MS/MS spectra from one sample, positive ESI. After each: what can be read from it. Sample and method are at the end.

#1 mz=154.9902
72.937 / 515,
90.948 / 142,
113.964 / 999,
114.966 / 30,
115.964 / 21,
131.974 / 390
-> Reads as inorganic or metal-containing ion. Elutes at 7.9 min.

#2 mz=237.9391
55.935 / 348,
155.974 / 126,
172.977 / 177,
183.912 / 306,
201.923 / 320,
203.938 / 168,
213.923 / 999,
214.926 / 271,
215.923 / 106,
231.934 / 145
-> Reads as inorganic or metal-containing ion. Elutes at 7.9 min.

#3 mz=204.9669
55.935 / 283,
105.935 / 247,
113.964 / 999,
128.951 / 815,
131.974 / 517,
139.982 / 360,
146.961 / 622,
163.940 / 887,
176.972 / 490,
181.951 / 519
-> Reads as inorganic or metal-containing ion. Elutes at 7.9 min.

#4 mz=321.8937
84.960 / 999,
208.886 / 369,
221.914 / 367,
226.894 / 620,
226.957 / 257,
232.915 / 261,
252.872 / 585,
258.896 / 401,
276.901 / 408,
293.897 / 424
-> Reads as inorganic or metal-containing ion. Elutes at 7.9 min.

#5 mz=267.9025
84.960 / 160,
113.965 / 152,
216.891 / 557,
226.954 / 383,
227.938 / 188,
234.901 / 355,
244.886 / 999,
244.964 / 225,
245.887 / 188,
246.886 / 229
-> Reads as inorganic or metal-containing ion. Elutes at 7.9 min.

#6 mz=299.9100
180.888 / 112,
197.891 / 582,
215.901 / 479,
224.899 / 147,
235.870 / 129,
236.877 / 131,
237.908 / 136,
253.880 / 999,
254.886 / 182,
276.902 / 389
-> Reads as inorganic or metal-containing ion. Elutes at 7.9 min.

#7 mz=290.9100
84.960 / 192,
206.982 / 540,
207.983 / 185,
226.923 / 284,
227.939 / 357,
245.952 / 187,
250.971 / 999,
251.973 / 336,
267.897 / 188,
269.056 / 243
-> Reads as inorganic or metal-containing ion. Elutes at 8.0 min.

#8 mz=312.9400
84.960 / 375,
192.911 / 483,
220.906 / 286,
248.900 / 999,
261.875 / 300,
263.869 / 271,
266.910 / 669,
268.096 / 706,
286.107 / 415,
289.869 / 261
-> Reads as inorganic or metal-containing ion. Elutes at 8.0 min.

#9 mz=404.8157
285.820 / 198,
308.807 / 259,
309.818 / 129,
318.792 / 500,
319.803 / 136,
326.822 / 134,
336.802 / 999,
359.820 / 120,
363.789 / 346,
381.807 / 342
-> Reads as inorganic or metal-containing ion. Elutes at 8.0 min.

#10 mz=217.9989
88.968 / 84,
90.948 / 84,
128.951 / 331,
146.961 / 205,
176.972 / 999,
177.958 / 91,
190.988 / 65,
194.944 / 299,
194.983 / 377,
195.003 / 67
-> Reads as inorganic or metal-containing ion. Elutes at 8.0 min.

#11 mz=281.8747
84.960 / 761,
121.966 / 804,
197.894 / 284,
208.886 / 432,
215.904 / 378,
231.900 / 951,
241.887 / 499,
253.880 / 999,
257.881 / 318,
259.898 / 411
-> Reads as inorganic or metal-containing ion. Elutes at 8.0 min.

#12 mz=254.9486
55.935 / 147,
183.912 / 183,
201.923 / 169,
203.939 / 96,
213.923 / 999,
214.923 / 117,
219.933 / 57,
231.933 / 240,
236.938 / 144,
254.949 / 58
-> Reads as inorganic or metal-containing ion. Elutes at 8.0 min.

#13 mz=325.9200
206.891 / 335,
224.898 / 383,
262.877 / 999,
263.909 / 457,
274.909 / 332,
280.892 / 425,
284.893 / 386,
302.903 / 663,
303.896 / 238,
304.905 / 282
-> Reads as inorganic or metal-containing ion. Elutes at 8.0 min.

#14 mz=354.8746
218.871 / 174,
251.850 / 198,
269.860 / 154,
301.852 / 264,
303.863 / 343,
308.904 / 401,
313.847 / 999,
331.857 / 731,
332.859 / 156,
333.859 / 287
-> Reads as inorganic or metal-containing ion. Elutes at 8.0 min.

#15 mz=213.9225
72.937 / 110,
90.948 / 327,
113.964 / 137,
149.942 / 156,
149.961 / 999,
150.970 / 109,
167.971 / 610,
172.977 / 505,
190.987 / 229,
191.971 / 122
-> Reads as inorganic or metal-containing ion. Elutes at 8.1 min.

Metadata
MS platform: Q Exactive
Preparation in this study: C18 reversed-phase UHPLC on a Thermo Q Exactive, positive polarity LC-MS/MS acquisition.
Run type: standard
Method: C18 RP-UHPLC, positive mode, Q Exactive
Data set: ONR HumanStudy
Repository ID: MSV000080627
